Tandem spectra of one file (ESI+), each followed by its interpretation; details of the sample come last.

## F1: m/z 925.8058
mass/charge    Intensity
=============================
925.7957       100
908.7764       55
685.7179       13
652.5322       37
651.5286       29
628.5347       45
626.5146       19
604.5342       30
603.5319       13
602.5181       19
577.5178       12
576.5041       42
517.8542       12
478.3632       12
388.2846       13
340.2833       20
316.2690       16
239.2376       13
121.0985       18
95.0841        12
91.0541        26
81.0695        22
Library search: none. No formula scored well. Neutral losses: NH3 to 908.7764. Fragments with one fitting formula: 91.0541 C7H7+, 81.0695 C6H9+.

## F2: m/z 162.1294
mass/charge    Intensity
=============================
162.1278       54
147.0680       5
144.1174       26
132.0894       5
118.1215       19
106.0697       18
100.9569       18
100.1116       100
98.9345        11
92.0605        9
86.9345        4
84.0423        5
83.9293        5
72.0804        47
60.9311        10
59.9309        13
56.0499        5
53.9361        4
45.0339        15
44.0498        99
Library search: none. No formula scored well. Neutral losses: H2O to 144.1174. Fragments with one fitting formula: 100.1116 C6H14N+, 72.0804 C4H10N+, 44.0498 C2H6N+.

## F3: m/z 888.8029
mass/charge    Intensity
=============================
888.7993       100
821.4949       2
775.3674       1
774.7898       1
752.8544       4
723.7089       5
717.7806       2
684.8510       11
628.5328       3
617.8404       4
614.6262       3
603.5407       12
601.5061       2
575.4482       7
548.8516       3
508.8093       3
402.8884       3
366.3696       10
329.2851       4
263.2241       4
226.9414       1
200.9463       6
Assigned ions: 717.7806 C50H101O+, 614.6262 C42H80NO+, 366.3696 C24H48NO+, 329.2851 C23H37O+. Tentative composition C56H106NO6+.

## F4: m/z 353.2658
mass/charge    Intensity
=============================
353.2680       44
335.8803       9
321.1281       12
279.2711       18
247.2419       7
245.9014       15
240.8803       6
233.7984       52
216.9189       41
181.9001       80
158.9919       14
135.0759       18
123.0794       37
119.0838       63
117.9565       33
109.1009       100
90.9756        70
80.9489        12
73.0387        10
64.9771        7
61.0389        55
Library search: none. No formula scored well. Fragments with one fitting formula: 109.1009 C8H13+, 73.0387 C2H5N2O+.

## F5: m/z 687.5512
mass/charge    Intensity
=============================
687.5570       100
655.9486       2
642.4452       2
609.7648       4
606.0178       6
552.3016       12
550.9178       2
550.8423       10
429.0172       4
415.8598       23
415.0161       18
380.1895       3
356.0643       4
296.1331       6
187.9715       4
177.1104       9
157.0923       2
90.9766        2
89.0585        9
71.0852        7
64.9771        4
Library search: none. No formula scored well. Fragments with one fitting formula: 89.0585 C4H9O2+, 71.0852 C5H11+.

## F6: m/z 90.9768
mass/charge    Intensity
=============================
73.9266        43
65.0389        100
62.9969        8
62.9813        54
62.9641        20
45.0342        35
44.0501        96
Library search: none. No formula scored well. Neutral losses: CO to 62.9813.

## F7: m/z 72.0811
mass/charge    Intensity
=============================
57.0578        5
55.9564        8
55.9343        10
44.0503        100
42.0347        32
Peaks explained: 44.0503 C2H6N+, 42.0347 C2H4N+. Tentative composition C4H10N+.

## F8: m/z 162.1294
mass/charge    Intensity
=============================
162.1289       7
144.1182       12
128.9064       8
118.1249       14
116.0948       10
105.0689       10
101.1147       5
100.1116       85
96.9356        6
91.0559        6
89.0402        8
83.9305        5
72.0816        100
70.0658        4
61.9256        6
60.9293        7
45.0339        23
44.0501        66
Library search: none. No formula scored well. Neutral losses: H2O to 144.1182. Fragments with one fitting formula: 100.1116 C6H14N+, 44.0501 C2H6N+.

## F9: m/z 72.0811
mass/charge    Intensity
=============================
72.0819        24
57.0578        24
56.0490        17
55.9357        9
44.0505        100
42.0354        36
Tentative composition C4H10N+.

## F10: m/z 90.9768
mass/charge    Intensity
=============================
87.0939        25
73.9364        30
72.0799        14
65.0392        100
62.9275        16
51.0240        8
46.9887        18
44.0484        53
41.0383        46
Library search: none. No formula scored well.

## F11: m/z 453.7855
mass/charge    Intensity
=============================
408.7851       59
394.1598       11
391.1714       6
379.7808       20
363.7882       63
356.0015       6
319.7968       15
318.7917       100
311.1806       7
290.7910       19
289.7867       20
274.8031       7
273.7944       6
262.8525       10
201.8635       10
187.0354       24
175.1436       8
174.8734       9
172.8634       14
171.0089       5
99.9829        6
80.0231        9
Likely inorganic or metal-containing ion.

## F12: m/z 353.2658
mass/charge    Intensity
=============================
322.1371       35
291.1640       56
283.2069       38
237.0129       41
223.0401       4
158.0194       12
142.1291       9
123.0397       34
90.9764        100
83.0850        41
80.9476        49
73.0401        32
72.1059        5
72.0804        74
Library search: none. No formula scored well. Fragments with one fitting formula: 83.0850 C6H11+, 73.0401 C2H5N2O+, 72.0804 C4H10N+.

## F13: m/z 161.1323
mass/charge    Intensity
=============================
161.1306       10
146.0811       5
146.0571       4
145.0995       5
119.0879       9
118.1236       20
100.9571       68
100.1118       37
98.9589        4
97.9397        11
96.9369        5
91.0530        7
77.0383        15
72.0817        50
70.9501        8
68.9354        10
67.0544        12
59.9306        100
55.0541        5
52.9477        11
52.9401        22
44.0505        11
Tentative composition C12H17+. The call may need more than this one scan. Some main peaks are unassigned, so the spectrum may be mixed.

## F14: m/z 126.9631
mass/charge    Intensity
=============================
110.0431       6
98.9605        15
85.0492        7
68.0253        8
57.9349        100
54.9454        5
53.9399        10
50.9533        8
Likely inorganic or metal-containing ion.

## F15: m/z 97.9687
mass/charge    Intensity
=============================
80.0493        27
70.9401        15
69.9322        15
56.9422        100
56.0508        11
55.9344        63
Likely inorganic or metal-containing ion.

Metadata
Sample origin: Homo sapiens
MS platform: 6545 Q-TOF LC/MS
Dataset: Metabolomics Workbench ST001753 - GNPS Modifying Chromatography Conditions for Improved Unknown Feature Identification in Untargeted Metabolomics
Tags: GNPS
